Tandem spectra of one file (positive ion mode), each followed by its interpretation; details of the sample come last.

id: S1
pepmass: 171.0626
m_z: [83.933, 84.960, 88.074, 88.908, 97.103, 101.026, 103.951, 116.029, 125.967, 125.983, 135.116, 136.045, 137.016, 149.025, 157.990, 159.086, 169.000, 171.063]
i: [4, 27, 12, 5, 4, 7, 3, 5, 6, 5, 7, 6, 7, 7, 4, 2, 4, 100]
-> Best ion formula, uncertain: C6H12NaO4+. This ion alone may not settle the call. Elutes at 35 s.

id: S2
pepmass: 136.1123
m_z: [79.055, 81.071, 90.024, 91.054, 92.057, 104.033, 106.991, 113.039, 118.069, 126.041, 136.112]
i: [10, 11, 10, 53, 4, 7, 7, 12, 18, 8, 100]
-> Ion formula C9H14N+; adduct and structure open. Elutes at 123 s.

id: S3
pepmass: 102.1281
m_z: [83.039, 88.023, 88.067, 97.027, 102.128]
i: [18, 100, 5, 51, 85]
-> Best ion formula, uncertain: C6H16N+. Some main peaks are unassigned, so the spectrum may be mixed. Elutes at 146 s.

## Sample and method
Mass spectrometer: maXis
Sample: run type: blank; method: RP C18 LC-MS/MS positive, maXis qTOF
Data set: AMG 500 antibiotics 09222016
